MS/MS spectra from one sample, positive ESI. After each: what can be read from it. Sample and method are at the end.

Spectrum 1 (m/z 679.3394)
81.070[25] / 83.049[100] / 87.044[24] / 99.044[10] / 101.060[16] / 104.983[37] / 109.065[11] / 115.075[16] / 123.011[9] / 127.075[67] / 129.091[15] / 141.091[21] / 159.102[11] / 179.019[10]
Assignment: By mass alone: 159.102 C8H15O3+, 141.091 C8H13O2+, 129.091 C7H13O2+, 127.075 C7H11O2+, 115.075 C6H11O2+, 109.065 C7H9O+, 101.060 C5H9O2+, 99.044 C5H7O2+, 87.044 C4H7O2+, 83.049 C5H7O+, 81.070 C6H9+. Observed at 409 s.

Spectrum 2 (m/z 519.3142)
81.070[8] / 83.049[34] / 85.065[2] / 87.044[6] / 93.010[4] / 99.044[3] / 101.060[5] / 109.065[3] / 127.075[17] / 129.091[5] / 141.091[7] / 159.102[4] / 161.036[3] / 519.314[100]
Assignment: C24H48NaO10+; most likely C24H48O10 as [M+Na]+. No structure assigned. This ion alone may not settle the call. (p = 0.81). Observed at 409 s.
Annotated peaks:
- 81.070 C6H9+
- 83.049 C5H7O+
- 85.065 C5H9O+
- 87.044 C4H7O2+
- 99.044 C5H7O2+
- 101.060 C5H9O2+
- 109.065 C7H9O+
- 127.075 C7H11O2+
- 129.091 C7H13O2+
- 141.091 C8H13O2+
- 159.102 C8H15O3+
- 519.314 C24H48NaO10+ (precursor)

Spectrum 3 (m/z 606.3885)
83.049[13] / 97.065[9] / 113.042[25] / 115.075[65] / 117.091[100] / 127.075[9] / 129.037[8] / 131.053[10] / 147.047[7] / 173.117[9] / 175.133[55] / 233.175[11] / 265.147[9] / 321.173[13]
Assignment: By mass alone: 173.117 C9H17O3+, 127.075 C7H11O2+, 117.091 C6H13O2+, 115.075 C6H11O2+, 97.065 C6H9O+, 83.049 C5H7O+. Observed at 408 s.

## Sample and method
Source given for the study: environmental samples
Mass spectrometer: Q Exactive
Preparation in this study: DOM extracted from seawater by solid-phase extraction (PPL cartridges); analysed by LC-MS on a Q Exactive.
Sample: setting: coral reef; material: coral reef seawater dissolved organic matter; method: Q Exactive LC-MS; extract: solid-phase extraction (PPL)
Data set: DOM - Curacao Coral Reef
Keywords: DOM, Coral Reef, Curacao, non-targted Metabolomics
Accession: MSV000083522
